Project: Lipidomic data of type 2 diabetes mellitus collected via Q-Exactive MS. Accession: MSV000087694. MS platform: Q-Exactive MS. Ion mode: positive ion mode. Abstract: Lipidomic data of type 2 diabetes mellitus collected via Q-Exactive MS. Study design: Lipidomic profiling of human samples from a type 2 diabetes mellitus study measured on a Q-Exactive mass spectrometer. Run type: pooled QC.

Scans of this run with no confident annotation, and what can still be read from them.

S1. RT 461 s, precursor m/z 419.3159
[149.0233,100] = C8H5O3+
[71.0863,98] = C5H11+
[85.1018,57] = C6H13+
[57.0707,31] = C4H9+
[92.0226,13]
[127.1482,4]
[321.0131,3]
[342.0188,3]
[81.0709,3]
Annotation: Ion C26H43O4+, likely [M+H]+ of C26H42O4; structure open. Likely class: Benzene and substituted derivatives. Confidence 0.98.
Structure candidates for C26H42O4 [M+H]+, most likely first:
Diisononyl phthalate, CC(C)CCCCCCOC(=O)c1ccccc1C(=O)OCCCCCCC(C)C, p=0.30
Bis(3,5,5-trimethylhexyl) phthalate, CC(CCOC(=O)c1ccccc1C(=O)OCCC(C)CC(C)(C)C)CC(C)(C)C, p=0.05
bis(2,4-dimethylheptyl) benzene-1,2-dicarboxylate, CCCC(C)CC(C)COC(=O)c1ccccc1C(=O)OCC(C)CC(C)CCC, p=0.03
not listed, p=0.62

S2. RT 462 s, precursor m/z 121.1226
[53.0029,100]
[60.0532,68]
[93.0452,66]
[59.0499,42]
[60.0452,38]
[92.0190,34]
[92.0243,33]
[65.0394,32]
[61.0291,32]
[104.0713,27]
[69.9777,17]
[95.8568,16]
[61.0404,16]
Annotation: No annotation.

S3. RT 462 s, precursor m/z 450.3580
[60.0816,100]
[149.0233,23] = C8H5O3+
[59.0612,16]
[71.0863,6] = C5H11+
[167.0342,4] = C8H7O4+
[57.0707,3]
[415.3547,3]
[150.0267,3]
Annotation: Best ion formula, uncertain: C27H48NO4+. Another ion of the same compound would help confirm this. Confidence 0.88.

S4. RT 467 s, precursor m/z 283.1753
[89.0602,100] = C4H9O2+
[133.0861,36] = C6H13O3+
[177.1119,12] = C8H17O4+
[283.1770,11] = C12H27O7+ (precursor)
[95.0862,8] = C7H11+
[123.0242,6]
[97.1014,6] = C7H13+
Annotation: Likely Hexaethylene glycol, OCCOCCOCCOCCOCCOCCO or a close isomer (C12H26O7, [M+H]+). Confidence 0.76.
Structure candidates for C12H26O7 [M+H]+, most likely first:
Hexaethylene glycol, OCCOCCOCCOCCOCCOCCO, p=0.46
not listed, p=0.54

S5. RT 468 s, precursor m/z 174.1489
[156.1383,100] = C9H18NO+ (H2O lost)
[98.0969,89] = C6H12N+ (C3H8O2 lost)
[88.0221,38]
[130.0323,30]
[58.0659,9] = C3H8N+
[114.9525,5]
[157.1416,5]
[174.1492,4] = C9H20NO2+ (precursor)
[86.0065,3]
[92.0238,2]
[99.1001,2]
Annotation: Ion formula C9H20NO2+; adduct and structure open. Confidence 1.00.
Structure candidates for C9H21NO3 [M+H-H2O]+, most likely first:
Triisopropanolamine, CC(O)CN(CC(C)O)CC(C)O, p=0.30
not listed, p=0.70

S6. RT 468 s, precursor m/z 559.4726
[559.4711,100] = C36H63O4+ (precursor)
[95.0861,21] = C7H11+
[93.0703,13] = C7H9+
[67.0548,11] = C5H7+
[119.0860,8] = C9H11+
[173.1333,7] = C13H17+
[81.0706,7] = C6H9+
[109.1010,6] = C8H13+
[500.3466,6]
[69.0703,6] = C5H9+
[334.8177,6]
[105.0698,6] = C8H9+
[122.1061,6]
[265.1768,6]
[162.0305,6]
[92.9974,6]
[143.1385,6]
[123.1170,5] = C9H15+
Annotation: Best ion formula, uncertain: C36H63O4+. A better scan would help confirm this. Confidence 0.79.

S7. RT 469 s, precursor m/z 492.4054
[60.0816,100]
[100.1124,97]
[85.1018,48] = C6H13+
[71.0861,39] = C5H11+
[149.0233,34] = C8H5O3+
[59.0611,28]
[57.0707,15] = C4H9+
[101.1158,13]
[432.1619,7]
[308.2278,7]
[83.0862,7] = C6H11+
[166.8110,7]
Annotation: Best ion formula, uncertain: C30H54NO4+. A better scan would help confirm this. Confidence 0.80.

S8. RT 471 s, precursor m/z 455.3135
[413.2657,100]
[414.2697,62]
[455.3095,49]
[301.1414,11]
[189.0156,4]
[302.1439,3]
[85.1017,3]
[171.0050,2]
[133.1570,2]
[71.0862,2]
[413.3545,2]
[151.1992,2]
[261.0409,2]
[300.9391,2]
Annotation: Best ion formula, uncertain: C27H44NaO4+.

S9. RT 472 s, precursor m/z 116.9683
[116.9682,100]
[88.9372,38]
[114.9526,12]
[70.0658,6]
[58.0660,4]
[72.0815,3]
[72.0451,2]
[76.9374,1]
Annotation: Reads as inorganic or metal-containing ion. Confidence 0.80.

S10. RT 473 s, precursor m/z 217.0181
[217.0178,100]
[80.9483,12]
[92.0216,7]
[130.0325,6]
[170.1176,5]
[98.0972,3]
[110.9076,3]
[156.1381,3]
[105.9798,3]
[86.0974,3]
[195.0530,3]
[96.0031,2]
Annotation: Reads as inorganic or metal-containing ion. A better scan would help confirm this. Confidence 0.78.

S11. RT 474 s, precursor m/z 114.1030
[71.0611,100] = C3H7N2+ (C2H5N lost)
[114.1030,70] = C5H12N3+ (precursor)
[96.0813,21]
[58.0660,17] = C3H8N+ (C2H4N2 lost)
[56.0503,8] = C3H6N+ (C2H6N2 lost)
[72.0451,7]
[88.9373,6]
[70.0659,6] = C4H8N+ (CH4N2 lost)
[55.0187,4]
[79.0547,3]
[83.0862,3]
[68.0503,3]
[92.0226,2]
[97.0846,2]
Annotation: Ion C5H12N3+, likely [M+H]+ of C5H11N3; structure open. Confidence 0.73.

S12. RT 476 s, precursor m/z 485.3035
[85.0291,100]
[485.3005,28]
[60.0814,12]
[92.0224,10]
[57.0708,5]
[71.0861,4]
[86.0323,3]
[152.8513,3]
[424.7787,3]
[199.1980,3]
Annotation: Small ions: 85.0291 C4H5O2+, 60.0814 C3H10N+. Commonly read as 85.0291 (the acylcarnitine marker), though other structures fit.

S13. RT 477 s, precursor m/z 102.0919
[59.0500,100] = C3H7O+ (C2H5N lost)
[74.0971,50] = C4H12N+ (CO lost)
[61.0292,39]
[102.0919,27] = C5H12NO+ (precursor)
[60.0452,26] = C2H6NO+ (C3H6 lost)
[58.0659,19] = C3H8N+ (C2H4O lost)
[53.0031,19]
[84.0893,10]
[72.0814,9] = C4H10N+ (CH2O lost)
[60.0533,8]
[60.0815,7] = C3H10N+ (C2H2O lost)
[84.0813,5] = C5H10N+ (H2O lost)
[92.0229,4]
Annotation: Best ion formula, uncertain: C5H12NO+. Confidence 0.90.

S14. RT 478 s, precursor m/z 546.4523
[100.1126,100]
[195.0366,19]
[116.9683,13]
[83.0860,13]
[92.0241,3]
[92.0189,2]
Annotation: Tentative formulas, best first: C34H60NO4+ (50% of fragment height). Under C34H60NO4+: main product ions: 100.1126 C6H14N+, 83.0860 C6H11+.

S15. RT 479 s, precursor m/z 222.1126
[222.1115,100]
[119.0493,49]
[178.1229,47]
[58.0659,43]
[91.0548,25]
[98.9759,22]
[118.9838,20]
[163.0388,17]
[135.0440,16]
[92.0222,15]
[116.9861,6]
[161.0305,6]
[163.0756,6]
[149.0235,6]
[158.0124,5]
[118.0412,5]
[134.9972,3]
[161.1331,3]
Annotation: Neutral losses: CO2 to 178.1229, C3H9N to 163.0388. Small ions: 149.0235 C8H5O3+, 119.0493 C8H7O+, 91.0548 C7H7+. Commonly read as 91.0548 (benzyl or tropylium), though other structures fit.
